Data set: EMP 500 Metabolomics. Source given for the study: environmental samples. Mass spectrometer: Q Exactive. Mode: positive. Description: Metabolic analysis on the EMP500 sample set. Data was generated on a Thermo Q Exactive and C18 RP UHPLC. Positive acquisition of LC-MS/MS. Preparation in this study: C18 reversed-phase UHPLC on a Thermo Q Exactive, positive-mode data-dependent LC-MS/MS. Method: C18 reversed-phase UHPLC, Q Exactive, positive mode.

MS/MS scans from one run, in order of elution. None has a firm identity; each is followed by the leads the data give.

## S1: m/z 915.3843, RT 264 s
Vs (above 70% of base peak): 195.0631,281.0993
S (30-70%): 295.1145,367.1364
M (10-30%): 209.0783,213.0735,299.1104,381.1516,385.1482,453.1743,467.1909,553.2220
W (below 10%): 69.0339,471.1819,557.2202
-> Best ion formula, uncertain: C41H64NaO21+. Estimated probability 0.58.

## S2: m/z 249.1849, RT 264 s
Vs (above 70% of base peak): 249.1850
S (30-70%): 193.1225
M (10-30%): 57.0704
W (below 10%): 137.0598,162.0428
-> Mass differences fit C4H8 to 193.1225. Fragment formulas: 193.1225 C12H17O2+, 57.0704 C4H9+. [M+H]+ of C16H24O2, probably 3',5'-Bis(tert-butyl)-4'-hydroxyacetophenone, CC(=O)c1cc(C(C)(C)C)c(O)c(C(C)(C)C)c1. Estimated probability 0.76.
Candidates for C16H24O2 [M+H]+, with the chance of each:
3',5'-Bis(tert-butyl)-4'-hydroxyacetophenone, CC(=O)c1cc(C(C)(C)C)c(O)c(C(C)(C)C)c1: 76%
1-(3,5-ditert-butyl-2-hydroxyphenyl)ethanone, CC(=O)c1cc(C(C)(C)C)cc(C(C)(C)C)c1O: 3%
7-tert-butyl-2,2,8-trimethyl-3,4-dihydrochromen-6-ol, Cc1c2c(cc(O)c1C(C)(C)C)CCC(C)(C)O2: 3%
not listed: 18%

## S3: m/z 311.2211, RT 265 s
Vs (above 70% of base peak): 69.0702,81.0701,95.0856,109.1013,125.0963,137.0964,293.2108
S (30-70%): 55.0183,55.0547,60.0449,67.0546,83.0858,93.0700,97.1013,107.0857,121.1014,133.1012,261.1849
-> Mass differences fit H2O to 293.2108. By mass alone: 125.0963 C8H13O+, 95.0856 C7H11+, 81.0701 C6H9+. No formula scored well. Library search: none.

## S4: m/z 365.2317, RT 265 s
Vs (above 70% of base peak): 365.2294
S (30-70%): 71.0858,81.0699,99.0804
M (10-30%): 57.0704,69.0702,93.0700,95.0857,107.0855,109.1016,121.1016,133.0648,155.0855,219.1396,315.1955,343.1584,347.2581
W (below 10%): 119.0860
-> Fragments: 99.0804 C6H11O+, 81.0699 C6H9+, 71.0858 C5H11+. C21H33O5+; most likely C21H32O5 as [M+H]+. No structure assigned. Estimated probability 0.76.

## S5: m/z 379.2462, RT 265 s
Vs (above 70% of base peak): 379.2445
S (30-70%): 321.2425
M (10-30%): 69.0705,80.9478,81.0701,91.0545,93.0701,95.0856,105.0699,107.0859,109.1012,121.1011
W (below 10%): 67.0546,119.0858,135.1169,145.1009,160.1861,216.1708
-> Best ion formula, uncertain: C22H35O5+. Estimated probability 0.70.

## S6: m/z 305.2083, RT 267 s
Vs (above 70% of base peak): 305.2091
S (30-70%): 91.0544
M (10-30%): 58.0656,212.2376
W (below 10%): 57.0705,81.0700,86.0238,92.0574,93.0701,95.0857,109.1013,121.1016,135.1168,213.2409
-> Best ion formula, uncertain: C17H30NaO3+.

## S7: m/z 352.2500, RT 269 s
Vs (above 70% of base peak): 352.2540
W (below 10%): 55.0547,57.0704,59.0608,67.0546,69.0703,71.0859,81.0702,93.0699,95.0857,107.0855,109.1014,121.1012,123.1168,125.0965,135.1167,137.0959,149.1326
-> Best ion formula, uncertain: C20H34NO4+. A better scan would help confirm this. Estimated probability 0.61.

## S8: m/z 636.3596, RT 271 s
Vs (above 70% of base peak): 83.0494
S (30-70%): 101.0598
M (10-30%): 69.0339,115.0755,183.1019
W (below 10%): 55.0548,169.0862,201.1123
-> C30H54NO13+; most likely C30H50O13 as [M+NH4]+. No structure assigned. Estimated probability 0.82.

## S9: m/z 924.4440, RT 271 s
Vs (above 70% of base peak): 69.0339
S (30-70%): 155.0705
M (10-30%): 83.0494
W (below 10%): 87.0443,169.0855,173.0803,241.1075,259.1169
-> By mass alone: 155.0705 C8H11O3+, 83.0494 C5H7O+, 69.0339 C4H5O+. No formula scored well. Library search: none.

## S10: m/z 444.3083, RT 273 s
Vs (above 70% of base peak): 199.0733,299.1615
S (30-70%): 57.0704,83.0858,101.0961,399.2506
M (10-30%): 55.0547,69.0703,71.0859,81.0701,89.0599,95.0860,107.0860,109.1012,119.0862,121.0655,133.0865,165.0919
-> Mass differences fit C2H7N to 399.2506. C20H47NO7P+; most likely C20H43O7P as [M+NH4]+. No structure assigned. Estimated probability 0.82.

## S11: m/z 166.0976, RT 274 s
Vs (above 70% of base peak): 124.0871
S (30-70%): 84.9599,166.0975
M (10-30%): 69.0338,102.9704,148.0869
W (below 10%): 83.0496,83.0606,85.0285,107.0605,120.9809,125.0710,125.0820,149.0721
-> Mass differences fit H2O to 148.0869, C2H2O to 124.0871. Peaks explained: 148.0869 C8H10N3+, 125.0710 C6H9N2O+, 124.0871 C6H10N3+, 107.0605 C6H7N2+, 83.0606 C4H7N2+, 69.0338 C4H5O+. C8H12N3O+; most likely C8H11N3O as [M+H]+. No structure assigned. Estimated probability 0.78.

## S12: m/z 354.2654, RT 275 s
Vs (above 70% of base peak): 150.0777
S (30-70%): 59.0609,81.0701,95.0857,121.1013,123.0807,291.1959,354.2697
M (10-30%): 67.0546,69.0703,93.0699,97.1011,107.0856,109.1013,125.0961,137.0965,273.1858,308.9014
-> By mass alone: 123.0807 C8H11O+, 95.0857 C7H11+, 59.0609 C2H7N2+. No formula scored well. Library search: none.

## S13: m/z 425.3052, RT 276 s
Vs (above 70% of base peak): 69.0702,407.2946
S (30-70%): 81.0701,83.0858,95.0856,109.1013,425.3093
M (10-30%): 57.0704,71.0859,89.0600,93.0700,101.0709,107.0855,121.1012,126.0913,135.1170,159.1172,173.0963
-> Mass differences fit H2O to 407.2946. By mass alone: 95.0856 C7H11+, 83.0858 C6H11+, 69.0702 C5H9+. No formula scored well. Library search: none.

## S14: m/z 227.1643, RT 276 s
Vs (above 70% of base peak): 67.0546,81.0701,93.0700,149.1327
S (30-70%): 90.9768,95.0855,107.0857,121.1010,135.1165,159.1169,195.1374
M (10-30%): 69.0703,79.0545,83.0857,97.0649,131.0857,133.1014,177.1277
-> Mass differences fit CH4O to 195.1374. C13H23O3+; most likely C13H22O3 as [M+H]+. No structure assigned. Likely class: Fatty Acyls. Estimated probability 0.77.

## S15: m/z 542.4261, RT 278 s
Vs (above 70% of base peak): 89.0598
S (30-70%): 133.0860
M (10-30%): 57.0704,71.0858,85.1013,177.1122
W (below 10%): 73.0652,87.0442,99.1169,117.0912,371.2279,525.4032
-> Fragments: 133.0860 C6H13O3+, 89.0598 C4H9O2+, 71.0858 C5H11+, 57.0704 C4H9+. Tentatively CCCCCCCCCCCOCCOCCOCCOCCOCCOCCOCCOCCO or a related isomer (C27H56O9, [M+NH4]+). Likely class: Organooxygen compounds. Estimated probability 0.61.
Candidates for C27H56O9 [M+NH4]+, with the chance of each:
CCCCCCCCCCCOCCOCCOCCOCCOCCOCCOCCOCCO: 61%
not listed: 39%
